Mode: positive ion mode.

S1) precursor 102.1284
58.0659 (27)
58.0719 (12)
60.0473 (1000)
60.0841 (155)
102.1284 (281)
Tentative composition C6H16N+. Some main peaks are unassigned, so the spectrum may be mixed. Observed at 937 s.

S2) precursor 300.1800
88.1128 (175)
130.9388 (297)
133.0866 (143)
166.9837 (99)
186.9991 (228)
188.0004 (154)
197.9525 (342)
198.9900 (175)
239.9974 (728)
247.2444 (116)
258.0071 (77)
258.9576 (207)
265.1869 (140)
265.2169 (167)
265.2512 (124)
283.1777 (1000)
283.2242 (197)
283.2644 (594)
Tentative composition C15H26NO5+. Observed at 700 s.

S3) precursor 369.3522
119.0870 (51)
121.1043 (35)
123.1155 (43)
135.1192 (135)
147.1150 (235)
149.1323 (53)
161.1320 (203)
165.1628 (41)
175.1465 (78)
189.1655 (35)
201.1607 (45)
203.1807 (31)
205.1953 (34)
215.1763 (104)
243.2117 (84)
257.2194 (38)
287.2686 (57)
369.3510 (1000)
The ion is C27H45+. Observed at 777 s.

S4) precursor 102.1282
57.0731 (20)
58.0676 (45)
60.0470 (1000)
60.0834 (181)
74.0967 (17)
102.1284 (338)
Tentative composition C6H16N+. Some main peaks are unassigned, so the spectrum may be mixed. Observed at 855 s.

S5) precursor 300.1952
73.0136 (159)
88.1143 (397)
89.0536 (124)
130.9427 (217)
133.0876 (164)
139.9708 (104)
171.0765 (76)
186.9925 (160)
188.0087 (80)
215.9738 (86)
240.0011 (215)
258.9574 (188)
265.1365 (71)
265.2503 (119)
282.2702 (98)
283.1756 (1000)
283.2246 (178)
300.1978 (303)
Tentative composition C19H26NO2+. Some main peaks are unassigned, so the spectrum may be mixed. Observed at 676 s.

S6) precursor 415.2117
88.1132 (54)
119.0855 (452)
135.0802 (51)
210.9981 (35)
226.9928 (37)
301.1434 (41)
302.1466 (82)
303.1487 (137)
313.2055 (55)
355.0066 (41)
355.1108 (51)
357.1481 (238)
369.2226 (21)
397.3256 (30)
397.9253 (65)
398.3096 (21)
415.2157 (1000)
Low-mass fragments fit 119.0855 C9H11+, 88.1132 C5H14N+. No formula scored well. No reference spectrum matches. Observed at 716 s.

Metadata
Run type: pooled QC
Project: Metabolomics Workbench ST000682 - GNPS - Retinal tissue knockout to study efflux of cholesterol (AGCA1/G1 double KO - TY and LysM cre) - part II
Keywords: Metabolomics Workbench, ST000682, MS analysis
